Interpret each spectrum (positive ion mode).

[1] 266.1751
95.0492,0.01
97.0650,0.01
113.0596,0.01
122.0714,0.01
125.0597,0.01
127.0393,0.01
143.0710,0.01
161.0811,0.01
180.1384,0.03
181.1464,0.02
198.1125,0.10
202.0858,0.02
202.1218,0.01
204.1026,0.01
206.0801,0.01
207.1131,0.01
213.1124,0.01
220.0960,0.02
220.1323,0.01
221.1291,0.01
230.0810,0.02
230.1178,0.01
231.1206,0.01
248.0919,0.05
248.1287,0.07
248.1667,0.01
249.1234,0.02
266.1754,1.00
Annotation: Best ion formula, uncertain: C15H24NO3+. Eluted at 143 s.

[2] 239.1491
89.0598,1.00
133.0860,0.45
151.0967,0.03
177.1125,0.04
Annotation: [M+H]+ of C10H22O6, probably pentaethylene glycol, OCCOCCOCCOCCOCCO. Confidence 0.89. Eluted at 115 s.
Annotated peaks: 177.1125 C8H17O4+; 133.0860 C6H13O3+; 89.0598 C4H9O2+
Possible structures for C10H22O6 [M+H]+ (probability): pentaethylene glycol, OCCOCCOCCOCCOCCO: 0.89; something else: 0.11

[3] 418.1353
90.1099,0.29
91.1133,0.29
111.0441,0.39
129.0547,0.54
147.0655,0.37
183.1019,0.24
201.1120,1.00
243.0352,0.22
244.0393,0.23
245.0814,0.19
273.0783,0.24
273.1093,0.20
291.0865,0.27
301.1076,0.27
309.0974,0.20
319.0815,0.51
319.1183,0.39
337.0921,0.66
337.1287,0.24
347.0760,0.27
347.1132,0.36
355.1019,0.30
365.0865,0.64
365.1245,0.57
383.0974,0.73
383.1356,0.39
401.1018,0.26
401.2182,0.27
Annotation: Likely formula C17H20O11 ([M+NH4]+, ion C17H24NO11+). Confidence 0.89. Eluted at 131 s.
Annotated peaks: 383.0974 C17H19O10+; 365.0865 C17H17O9+; 355.1019 C16H19O9+; 347.0760 C17H15O8+; 337.0921 C16H17O8+; 319.0815 C16H15O7+; 309.0974 C15H17O7+; 291.0865 C15H15O6+; 245.0814 C14H13O4+; 243.0352 C6H11O10+; 201.1120 C10H17O4+; 183.1019 C10H15O3+; 147.0655 C6H11O4+; 129.0547 C6H9O3+; 111.0441 C6H7O2+

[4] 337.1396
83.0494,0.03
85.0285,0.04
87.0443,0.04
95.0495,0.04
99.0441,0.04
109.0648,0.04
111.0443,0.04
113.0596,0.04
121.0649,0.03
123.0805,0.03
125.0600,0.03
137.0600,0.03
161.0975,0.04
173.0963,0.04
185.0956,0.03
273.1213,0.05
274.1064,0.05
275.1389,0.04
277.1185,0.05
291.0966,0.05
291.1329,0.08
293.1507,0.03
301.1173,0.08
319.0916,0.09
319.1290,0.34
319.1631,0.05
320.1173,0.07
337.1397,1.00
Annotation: Likely formula C16H20N2O6 ([M+H]+, ion C16H21N2O6+). Confidence 0.75. Eluted at 122 s.
Annotated peaks: 337.1397 precursor; 319.1290 C16H19N2O5+; 293.1507 C15H21N2O4+; 277.1185 C14H17N2O4+; 275.1389 C15H19N2O3+; 273.1213 C12H19NO6+•; 185.0956 C13H13O+; 173.0963 C12H13O+; 137.0600 C8H9O2+; 125.0600 C7H9O2+; 123.0805 C8H11O+; 121.0649 C8H9O+; 113.0596 C6H9O2+; 111.0443 C6H7O2+; 109.0648 C7H9O+; 99.0441 C5H7O2+; 95.0495 C6H7O+; 87.0443 C4H7O2+; 85.0285 C4H5O2+; 83.0494 C5H7O+

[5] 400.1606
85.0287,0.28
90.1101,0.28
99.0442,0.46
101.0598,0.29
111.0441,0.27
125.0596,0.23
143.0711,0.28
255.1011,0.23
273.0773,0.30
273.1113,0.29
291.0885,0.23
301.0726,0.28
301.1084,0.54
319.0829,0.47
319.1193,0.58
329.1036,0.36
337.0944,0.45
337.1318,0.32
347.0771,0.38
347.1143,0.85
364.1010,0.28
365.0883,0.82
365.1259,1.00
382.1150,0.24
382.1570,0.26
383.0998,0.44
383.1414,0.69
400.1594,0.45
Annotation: Composition C18H26NO9+; not identified further. This scan alone may not settle the call. Eluted at 140 s.

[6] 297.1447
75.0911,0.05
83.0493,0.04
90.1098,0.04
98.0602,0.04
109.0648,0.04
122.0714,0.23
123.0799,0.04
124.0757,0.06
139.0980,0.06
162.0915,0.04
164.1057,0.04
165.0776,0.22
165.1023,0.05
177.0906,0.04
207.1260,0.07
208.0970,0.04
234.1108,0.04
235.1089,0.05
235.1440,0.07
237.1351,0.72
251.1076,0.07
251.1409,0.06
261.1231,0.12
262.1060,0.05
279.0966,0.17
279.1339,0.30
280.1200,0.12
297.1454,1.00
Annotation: Best ion formula, uncertain: C14H21N2O5+. This scan alone may not settle the call. Eluted at 121 s.

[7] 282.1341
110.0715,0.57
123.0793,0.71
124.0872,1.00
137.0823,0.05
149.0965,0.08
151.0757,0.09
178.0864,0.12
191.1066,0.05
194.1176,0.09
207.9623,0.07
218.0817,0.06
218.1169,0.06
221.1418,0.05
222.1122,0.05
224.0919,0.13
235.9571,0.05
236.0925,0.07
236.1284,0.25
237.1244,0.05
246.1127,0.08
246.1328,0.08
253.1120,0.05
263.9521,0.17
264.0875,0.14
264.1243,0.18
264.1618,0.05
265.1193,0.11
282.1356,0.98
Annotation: Mass differences fit H2O to 264.1243, CH2O2 to 236.1284. By mass alone: 151.0757 C9H11O2+, 149.0965 C10H13O+, 137.0823 C6H9N4+, 124.0872 C6H10N3+, 110.0715 C5H8N3+. Commonly read as 110.0715 (histidine immonium), though other structures fit. No confident formula. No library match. Eluted at 124 s.

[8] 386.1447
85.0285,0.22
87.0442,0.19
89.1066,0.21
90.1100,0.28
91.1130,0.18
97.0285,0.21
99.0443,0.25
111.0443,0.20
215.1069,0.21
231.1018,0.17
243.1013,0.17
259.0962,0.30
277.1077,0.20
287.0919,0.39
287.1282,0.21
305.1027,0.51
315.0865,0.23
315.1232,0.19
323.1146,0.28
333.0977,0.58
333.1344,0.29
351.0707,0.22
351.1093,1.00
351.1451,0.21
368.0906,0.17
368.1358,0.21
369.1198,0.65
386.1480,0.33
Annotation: Likely formula C17H20O9 ([M+NH4]+, ion C17H24NO9+). Confidence 0.97. Eluted at 142 s.
Annotated peaks: 386.1480 precursor; 333.0977 C17H17O7+; 315.0865 C17H15O6+; 305.1027 C16H17O6+; 287.0919 C16H15O5+; 277.1077 C15H17O5+; 259.0962 C15H15O4+; 243.1013 C15H15O3+; 231.1018 C14H15O3+; 215.1069 C14H15O2+; 111.0443 C6H7O2+; 99.0443 C5H7O2+; 97.0285 C5H5O2+; 87.0442 C4H7O2+; 85.0285 C4H5O2+

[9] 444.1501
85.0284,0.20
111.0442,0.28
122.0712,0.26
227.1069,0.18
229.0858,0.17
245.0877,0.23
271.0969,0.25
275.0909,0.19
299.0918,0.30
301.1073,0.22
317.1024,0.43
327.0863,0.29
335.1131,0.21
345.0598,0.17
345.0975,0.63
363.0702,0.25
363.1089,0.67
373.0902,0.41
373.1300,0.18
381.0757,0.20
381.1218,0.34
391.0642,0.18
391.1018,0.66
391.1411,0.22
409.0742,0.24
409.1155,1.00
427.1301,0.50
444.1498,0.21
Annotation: Likely formula C19H22O11 ([M+NH4]+, ion C19H26NO11+). Confidence 0.97. Eluted at 115 s.
Annotated peaks: 444.1498 precursor; 391.1018 C19H19O9+; 363.1089 C18H19O8+; 363.0702 C17H15O9+; 345.0975 C18H17O7+; 345.0598 C17H13O8+; 335.1131 C17H19O7+; 327.0863 C18H15O6+; 317.1024 C17H17O6+; 301.1073 C17H17O5+; 299.0918 C17H15O5+; 275.0909 C15H15O5+; 271.0969 C16H15O4+; 245.0877 C7H17O9+; 229.0858 C14H13O3+; 227.1069 C15H15O2+; 111.0442 C6H7O2+; 85.0284 C4H5O2+

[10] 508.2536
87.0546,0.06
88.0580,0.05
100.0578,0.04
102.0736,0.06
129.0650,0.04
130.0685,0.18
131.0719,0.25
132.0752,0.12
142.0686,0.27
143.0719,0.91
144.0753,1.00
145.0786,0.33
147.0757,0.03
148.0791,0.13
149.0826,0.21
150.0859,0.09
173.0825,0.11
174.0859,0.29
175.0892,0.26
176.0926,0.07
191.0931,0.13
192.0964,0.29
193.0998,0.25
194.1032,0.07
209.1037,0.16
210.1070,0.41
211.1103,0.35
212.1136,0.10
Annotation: By mass alone: 173.0825 C9H9N4+, 149.0826 C7H9N4+. No confident formula. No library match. Eluted at 128 s.

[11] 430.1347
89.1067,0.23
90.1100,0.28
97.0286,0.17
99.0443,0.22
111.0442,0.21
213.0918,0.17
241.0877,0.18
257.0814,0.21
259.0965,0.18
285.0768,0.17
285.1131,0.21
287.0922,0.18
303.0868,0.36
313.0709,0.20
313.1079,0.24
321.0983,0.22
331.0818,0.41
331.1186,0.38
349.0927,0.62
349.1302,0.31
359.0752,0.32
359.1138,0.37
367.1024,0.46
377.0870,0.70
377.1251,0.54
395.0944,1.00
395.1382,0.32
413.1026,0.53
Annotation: Likely formula C18H20O11 ([M+NH4]+, ion C18H24NO11+). Confidence 0.93. Eluted at 114 s.
Annotated peaks: 377.0870 C18H17O9+; 367.1024 C17H19O9+; 359.0752 C18H15O8+; 349.0927 C17H17O8+; 331.0818 C17H15O7+; 313.0709 C17H13O6+; 303.0868 C16H15O6+; 287.0922 C16H15O5+; 285.1131 C17H17O4+; 285.0768 C16H13O5+; 259.0965 C15H15O4+; 257.0814 C15H13O4+; 213.0918 C14H13O2+; 111.0442 C6H7O2+; 99.0443 C5H7O2+; 97.0286 C5H5O2+

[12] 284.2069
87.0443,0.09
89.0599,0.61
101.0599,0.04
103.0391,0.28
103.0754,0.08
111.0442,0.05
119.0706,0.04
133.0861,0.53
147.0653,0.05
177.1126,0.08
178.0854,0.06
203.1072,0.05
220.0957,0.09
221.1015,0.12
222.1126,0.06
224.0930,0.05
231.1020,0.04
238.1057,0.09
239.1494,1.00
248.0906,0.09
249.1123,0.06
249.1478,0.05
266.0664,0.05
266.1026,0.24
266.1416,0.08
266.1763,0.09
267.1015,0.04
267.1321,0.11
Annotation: Likely formula C12H26O6 ([M+NH4]+, ion C12H30NO6+). Confidence 0.88. Eluted at 120 s.
Annotated peaks: 239.1494 C10H23O6+; 147.0653 C6H11O4+; 133.0861 C6H13O3+; 119.0706 C5H11O3+; 111.0442 C6H7O2+; 103.0754 C5H11O2+; 103.0391 C4H7O3+; 101.0599 C5H9O2+; 89.0599 C4H9O2+; 87.0443 C4H7O2+

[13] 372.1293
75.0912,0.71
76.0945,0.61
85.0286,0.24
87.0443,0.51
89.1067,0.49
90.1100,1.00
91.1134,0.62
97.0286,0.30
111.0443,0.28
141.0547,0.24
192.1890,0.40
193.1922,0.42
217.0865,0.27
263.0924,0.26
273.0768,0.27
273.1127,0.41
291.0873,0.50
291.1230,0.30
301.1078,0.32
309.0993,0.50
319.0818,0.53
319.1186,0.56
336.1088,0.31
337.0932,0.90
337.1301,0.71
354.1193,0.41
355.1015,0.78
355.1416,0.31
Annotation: Best ion formula, uncertain: C16H22NO9+. Eluted at 137 s.

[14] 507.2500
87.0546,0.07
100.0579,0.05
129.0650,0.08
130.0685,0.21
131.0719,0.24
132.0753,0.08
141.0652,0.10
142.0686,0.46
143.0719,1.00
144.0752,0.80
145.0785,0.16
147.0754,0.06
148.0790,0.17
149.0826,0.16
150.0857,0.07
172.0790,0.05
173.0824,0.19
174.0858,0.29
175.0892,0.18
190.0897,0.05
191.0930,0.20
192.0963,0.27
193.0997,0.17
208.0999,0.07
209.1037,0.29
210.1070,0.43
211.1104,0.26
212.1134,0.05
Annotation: By mass alone: 173.0824 C9H9N4+, 149.0826 C7H9N4+. No confident formula. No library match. Eluted at 118 s.

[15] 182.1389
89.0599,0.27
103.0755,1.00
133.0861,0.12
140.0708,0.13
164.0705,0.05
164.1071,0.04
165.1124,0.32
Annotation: [M+NH4]+ of C7H16O4, probably Triethylene glycol monomethyl ether, COCCOCCOCCO. Likely class: Organooxygen compounds. Confidence 0.80. Eluted at 133 s.
Annotated peaks: 165.1124 C7H17O4+; 133.0861 C6H13O3+; 103.0755 C5H11O2+; 89.0599 C4H9O2+
Possible structures for C7H16O4 [M+NH4]+ (probability): Triethylene glycol monomethyl ether, COCCOCCOCCO: 0.80; something else: 0.20

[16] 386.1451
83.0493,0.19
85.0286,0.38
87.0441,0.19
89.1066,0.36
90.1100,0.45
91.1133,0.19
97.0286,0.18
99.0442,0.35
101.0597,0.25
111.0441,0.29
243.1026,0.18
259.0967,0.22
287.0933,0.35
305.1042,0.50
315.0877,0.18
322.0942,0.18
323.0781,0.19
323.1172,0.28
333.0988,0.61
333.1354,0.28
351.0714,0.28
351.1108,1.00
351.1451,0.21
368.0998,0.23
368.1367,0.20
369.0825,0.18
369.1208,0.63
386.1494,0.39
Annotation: Composition C17H24NO9+; not identified further. This scan alone may not settle the call. Eluted at 121 s.

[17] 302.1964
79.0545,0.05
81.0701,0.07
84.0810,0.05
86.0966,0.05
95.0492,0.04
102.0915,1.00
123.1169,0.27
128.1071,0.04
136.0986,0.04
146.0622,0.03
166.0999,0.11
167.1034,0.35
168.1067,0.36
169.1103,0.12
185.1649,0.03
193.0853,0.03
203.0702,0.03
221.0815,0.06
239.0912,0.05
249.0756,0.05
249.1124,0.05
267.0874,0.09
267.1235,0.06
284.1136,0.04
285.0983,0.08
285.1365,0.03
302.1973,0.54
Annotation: Likely formula C15H27NO5 ([M+H]+, ion C15H28NO5+). Confidence 0.79. Eluted at 139 s.
Annotated peaks: 302.1973 precursor; 166.0999 C10H14O2+•; 123.1169 C9H15+; 102.0915 C5H12NO+; 95.0492 C6H7O+; 86.0966 C5H12N+; 84.0810 C5H10N+; 81.0701 C6H9+; 79.0545 C6H7+
Possible structures for C15H27NO5 [M+H]+ (probability): CCON1C(C)(C)CC(OC(=O)CCC(=O)O)CC1(C)C: 0.13; CC1(C)CC(OC(=O)CCC(=O)O)CC(C)(C)N1CCO: 0.11; CC(CC=O)CN(C(=O)OC(C)(C)C)C(=O)OC(C)(C)C: 0.03; something else: 0.73

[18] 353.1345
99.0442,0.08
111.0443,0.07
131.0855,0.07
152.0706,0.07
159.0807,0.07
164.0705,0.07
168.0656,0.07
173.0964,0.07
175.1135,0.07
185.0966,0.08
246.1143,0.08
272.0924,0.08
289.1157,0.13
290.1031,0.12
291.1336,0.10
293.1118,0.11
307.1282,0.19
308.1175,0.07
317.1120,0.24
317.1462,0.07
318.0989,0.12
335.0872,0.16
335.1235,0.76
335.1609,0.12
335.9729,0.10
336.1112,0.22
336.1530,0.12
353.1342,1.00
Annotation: Best ion formula, uncertain: C16H21N2O7+. Confidence 0.60. Eluted at 114 s.
Annotated peaks: 353.1342 precursor; 335.1235 C16H19N2O6+; 307.1282 C15H19N2O5+; 291.1336 C15H19N2O4+; 290.1031 C15H16NO5+; 289.1157 C12H19NO7+•; 272.0924 C15H14NO4+; 185.0966 C13H13O+; 173.0964 C12H13O+; 168.0656 C8H10NO3+; 164.0705 C9H10NO2+; 159.0807 C11H11O+; 152.0706 C8H10NO2+; 131.0855 C10H11+; 111.0443 C6H7O2+; 99.0442 C5H7O2+

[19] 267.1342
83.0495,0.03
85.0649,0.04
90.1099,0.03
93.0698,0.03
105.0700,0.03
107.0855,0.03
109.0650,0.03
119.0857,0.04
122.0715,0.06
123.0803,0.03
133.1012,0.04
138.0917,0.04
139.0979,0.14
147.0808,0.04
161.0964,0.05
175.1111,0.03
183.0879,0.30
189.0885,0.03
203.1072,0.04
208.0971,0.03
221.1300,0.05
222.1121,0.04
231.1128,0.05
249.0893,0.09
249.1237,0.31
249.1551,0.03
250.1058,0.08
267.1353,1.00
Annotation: Likely formula C13H18N2O4 ([M+H]+, ion C13H19N2O4+). Eluted at 125 s.

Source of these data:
Source given for the study: environmental samples
Mass spectrometer: Q Exactive
Study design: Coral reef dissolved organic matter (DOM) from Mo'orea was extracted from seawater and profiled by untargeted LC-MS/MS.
Method: Q Exactive LC-MS/MS, PPL extract
Setting: coral reef, Mo'orea
Material: seawater DOM (PPL extract)
Data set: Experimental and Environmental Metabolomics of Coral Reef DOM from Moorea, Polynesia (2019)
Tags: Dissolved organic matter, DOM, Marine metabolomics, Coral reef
